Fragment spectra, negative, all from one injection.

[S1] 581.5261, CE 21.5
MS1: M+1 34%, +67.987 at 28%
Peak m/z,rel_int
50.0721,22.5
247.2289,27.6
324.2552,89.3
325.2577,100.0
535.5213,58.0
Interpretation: Ion formula probably C35H69N2O4-. A better scan would help confirm this. Eluted at 976 s.

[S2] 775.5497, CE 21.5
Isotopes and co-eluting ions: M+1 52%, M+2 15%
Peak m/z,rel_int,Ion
111.1142,4.6,
113.0945,3.7,
152.9941,6.1,
269.2484,17.0,C17H33O2-
295.2642,35.2,C19H35O2-
405.2418,5.6,C20H38O6P-
426.4067,4.6,
430.9758,4.8,
603.7217,4.5,
727.6544,5.3,
775.5502,100.0,precursor
Interpretation: Ion formula probably C42H80O10P-. Eluted at 976 s.

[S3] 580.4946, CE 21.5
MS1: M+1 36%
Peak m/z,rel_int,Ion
74.0232,3.0,
255.2325,3.4,
324.2542,100.0,C19H34NO3-
580.4918,3.6,precursor
Interpretation: Ion formula probably C35H66NO5-. A better scan would help confirm this. Estimated probability 0.78. Eluted at 980 s.

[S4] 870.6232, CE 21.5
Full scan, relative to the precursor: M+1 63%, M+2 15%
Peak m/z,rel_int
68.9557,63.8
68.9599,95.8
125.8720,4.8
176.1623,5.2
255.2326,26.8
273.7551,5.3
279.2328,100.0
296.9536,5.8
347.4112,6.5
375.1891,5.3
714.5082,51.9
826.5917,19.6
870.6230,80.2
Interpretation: A weak lead: PS 42:2, C48H90NO10P, [M-H]-. Eluted at 978 s.

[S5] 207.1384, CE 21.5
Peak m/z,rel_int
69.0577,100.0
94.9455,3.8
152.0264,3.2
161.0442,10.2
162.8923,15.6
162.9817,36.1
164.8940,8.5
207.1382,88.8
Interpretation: Likely inorganic or metal-containing ion. A better scan would help confirm this. Estimated probability 0.78. The spectrum may be mixed. Eluted at 976 s.

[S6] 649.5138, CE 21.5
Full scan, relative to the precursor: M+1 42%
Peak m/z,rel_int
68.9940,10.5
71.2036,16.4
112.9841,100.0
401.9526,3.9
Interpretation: Ion formula probably C36H70N2NaO6-. Another ion of the same compound would help confirm this. Eluted at 978 s.

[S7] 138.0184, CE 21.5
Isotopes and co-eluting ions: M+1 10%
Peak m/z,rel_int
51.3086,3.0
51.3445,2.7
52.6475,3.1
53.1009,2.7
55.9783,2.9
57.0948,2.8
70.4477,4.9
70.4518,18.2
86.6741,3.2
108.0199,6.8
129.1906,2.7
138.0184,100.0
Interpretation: Likely inorganic or metal-containing ion. A better scan would help confirm this. Estimated probability 0.78. Eluted at 980 s.

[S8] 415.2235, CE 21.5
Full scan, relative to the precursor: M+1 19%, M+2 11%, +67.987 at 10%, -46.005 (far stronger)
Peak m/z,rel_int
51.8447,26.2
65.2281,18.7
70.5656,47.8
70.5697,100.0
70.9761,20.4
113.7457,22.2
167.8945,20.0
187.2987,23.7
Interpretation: Ion formula probably C23H31N2O5-. Another ion of the same compound would help confirm this. Some main peaks are unassigned, so the spectrum may be mixed. Eluted at 981 s.

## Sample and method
Sample origin: Solanum lycopersicum
Acquired on: Thermo Q Exactive Plus Orbitrap
Preparation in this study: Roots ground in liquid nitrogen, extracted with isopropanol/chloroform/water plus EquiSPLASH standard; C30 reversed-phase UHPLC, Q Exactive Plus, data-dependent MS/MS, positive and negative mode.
Sample metadata: treatment: hypoxia (48 h waterlogging); extract: isopropanol/chloroform/methanol lipid extraction; material: roots; method: C30 reversed phase, negative mode; strain: Moneymaker
Data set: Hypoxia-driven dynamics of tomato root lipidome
